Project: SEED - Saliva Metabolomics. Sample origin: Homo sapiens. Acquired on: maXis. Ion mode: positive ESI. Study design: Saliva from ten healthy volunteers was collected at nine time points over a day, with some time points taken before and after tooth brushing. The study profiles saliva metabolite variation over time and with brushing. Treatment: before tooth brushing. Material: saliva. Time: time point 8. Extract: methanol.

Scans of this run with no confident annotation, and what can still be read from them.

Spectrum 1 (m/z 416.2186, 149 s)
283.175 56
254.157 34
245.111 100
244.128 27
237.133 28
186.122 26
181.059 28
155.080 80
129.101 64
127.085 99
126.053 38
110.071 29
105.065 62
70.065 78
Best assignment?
Small ions: 105.065 C3H9N2O2+, 70.065 C4H8N+. Formula: undetermined. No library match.

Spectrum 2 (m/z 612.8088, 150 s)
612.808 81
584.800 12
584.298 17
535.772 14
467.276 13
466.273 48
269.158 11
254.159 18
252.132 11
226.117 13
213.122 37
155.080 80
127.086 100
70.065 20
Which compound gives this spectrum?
Small ions: 70.065 C4H8N+. Formula: undetermined. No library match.

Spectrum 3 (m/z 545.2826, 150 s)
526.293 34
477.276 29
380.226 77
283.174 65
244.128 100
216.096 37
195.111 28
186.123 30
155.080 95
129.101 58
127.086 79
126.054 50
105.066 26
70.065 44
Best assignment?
Small ions: 105.066 C3H9N2O2+, 70.065 C4H8N+. Formula: undetermined. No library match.

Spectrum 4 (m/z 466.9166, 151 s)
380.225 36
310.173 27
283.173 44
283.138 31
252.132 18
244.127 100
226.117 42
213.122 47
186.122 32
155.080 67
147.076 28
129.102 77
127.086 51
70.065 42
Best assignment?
Small ions: 147.076 C5H11N2O3+, 70.065 C4H8N+. Formula: undetermined. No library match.

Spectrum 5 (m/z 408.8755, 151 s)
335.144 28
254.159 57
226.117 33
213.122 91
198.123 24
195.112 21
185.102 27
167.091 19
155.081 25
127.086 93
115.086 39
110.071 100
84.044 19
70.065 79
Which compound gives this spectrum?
Small ions: 115.086 C5H11N2O+, 84.044 C4H6NO+, 70.065 C4H8N+. Formula: undetermined. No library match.

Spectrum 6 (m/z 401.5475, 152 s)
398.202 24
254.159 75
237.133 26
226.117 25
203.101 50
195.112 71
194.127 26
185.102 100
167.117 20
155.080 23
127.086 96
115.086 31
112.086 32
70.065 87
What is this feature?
Small ions: 115.086 C5H11N2O+, 70.065 C4H8N+. Formula: undetermined. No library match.

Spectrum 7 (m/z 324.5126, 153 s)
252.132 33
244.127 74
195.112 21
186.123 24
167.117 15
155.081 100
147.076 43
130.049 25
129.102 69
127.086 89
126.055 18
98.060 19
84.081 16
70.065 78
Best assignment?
Small ions: 84.081 C5H10N+, 70.065 C4H8N+. Formula: undetermined. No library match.

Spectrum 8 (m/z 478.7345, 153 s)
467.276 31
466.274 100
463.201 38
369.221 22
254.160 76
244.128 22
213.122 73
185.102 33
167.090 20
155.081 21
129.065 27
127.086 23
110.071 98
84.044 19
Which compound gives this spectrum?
Small ions: 84.044 C4H6NO+. Formula: undetermined. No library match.

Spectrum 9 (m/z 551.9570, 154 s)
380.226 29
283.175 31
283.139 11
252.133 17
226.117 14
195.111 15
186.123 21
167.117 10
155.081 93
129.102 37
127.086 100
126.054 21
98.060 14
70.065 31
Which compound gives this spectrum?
Small ions: 70.065 C4H8N+. Formula: undetermined. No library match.

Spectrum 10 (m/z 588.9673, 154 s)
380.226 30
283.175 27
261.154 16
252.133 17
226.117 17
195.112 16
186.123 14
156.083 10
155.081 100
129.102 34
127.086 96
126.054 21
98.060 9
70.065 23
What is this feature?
Small ions: 70.065 C4H8N+. Formula: undetermined. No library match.

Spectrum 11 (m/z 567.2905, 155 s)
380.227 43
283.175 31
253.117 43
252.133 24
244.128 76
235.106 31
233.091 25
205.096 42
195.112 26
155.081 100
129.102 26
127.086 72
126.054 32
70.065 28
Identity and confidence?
Small ions: 70.065 C4H8N+. Formula: undetermined. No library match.

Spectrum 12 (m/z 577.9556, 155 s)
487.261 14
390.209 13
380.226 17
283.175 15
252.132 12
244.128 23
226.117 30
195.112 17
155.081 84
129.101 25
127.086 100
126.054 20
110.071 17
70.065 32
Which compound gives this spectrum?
Small ions: 70.065 C4H8N+. Formula: undetermined. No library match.

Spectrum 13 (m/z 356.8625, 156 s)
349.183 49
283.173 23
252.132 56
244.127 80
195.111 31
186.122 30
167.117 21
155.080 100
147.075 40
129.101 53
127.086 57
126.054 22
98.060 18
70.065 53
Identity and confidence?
Small ions: 70.065 C4H8N+. Formula: undetermined. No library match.

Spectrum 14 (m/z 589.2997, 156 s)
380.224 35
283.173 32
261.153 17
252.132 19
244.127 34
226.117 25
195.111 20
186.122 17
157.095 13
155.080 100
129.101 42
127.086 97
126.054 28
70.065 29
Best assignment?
Small ions: 70.065 C4H8N+. Formula: undetermined. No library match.

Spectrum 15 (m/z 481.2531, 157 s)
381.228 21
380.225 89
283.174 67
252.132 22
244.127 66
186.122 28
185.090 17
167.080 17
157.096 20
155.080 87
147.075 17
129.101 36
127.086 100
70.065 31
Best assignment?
Small ions: 147.075 C5H11N2O3+, 70.065 C4H8N+. Formula: undetermined. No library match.

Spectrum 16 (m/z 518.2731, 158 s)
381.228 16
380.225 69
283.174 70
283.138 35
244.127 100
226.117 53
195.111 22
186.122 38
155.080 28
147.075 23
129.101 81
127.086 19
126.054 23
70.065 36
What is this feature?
Small ions: 70.065 C4H8N+. Formula: undetermined. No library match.

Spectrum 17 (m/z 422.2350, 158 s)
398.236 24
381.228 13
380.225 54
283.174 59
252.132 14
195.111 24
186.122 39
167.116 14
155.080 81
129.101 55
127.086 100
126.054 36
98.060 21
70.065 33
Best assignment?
Losses from the precursor: C2H2O to 380.225. Small ions: 70.065 C4H8N+. Formula: undetermined. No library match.

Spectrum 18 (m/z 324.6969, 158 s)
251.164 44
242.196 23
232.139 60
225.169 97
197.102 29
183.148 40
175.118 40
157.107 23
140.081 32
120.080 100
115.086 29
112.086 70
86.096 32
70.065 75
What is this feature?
Small ions: 115.086 C5H11N2O+, 86.096 C5H12N+, 70.065 C4H8N+. Formula: undetermined. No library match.

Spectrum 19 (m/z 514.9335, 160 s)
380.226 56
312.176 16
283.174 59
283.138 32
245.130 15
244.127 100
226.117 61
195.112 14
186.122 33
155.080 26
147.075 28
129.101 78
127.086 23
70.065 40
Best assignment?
Small ions: 147.075 C5H11N2O3+, 70.065 C4H8N+. Formula: undetermined. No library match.

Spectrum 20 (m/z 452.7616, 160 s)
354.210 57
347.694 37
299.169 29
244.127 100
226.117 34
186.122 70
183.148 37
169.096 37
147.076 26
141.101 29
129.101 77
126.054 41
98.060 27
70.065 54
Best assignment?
Small ions: 147.076 C5H11N2O3+, 70.065 C4H8N+. Formula: undetermined. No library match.

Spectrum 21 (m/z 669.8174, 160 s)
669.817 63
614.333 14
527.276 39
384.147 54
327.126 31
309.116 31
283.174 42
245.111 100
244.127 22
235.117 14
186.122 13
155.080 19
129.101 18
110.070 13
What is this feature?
Formula: undetermined. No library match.

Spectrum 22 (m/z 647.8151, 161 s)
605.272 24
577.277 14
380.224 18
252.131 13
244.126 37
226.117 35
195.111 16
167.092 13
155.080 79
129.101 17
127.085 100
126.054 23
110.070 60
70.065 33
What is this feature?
Small ions: 70.065 C4H8N+. Formula: undetermined. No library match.

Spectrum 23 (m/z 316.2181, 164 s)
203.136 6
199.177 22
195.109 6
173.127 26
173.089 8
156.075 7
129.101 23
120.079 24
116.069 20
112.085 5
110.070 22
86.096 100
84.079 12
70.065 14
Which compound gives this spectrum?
Small ions: 116.069 C5H10NO2+, 86.096 C5H12N+, 70.065 C4H8N+. Formula: undetermined. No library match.

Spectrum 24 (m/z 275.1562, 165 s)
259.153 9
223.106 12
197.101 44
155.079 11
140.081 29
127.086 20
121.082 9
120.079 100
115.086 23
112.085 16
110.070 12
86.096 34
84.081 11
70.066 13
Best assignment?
Small ions: 86.096 C5H12N+, 84.081 C5H10N+, 70.066 C4H8N+. Formula: undetermined. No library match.

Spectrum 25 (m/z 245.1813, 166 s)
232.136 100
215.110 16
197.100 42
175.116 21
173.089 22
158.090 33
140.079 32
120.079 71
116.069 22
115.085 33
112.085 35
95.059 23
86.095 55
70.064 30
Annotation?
Formula: undetermined. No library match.

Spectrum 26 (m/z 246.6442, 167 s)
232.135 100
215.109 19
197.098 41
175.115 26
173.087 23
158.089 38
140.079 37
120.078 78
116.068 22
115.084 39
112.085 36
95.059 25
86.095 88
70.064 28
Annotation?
Formula: undetermined. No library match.

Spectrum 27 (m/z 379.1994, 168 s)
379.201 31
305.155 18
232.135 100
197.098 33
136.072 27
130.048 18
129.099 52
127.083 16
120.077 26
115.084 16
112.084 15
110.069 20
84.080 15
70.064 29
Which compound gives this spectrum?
Small ions: 84.080 C5H10N+, 70.064 C4H8N+. Formula: undetermined. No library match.

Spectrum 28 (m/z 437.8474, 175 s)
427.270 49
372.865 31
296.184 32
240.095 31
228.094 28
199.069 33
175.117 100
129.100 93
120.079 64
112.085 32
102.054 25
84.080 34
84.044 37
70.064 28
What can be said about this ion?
Small ions: 102.054 C4H8NO2+, 84.080 C5H10N+, 84.044 C4H6NO+, 70.064 C4H8N+. Formula: undetermined. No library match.

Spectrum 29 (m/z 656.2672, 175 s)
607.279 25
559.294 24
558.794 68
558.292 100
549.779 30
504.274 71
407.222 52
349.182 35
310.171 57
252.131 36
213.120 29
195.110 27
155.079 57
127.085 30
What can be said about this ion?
Losses from the precursor: H3PO4 to 558.292. Formula: undetermined. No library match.
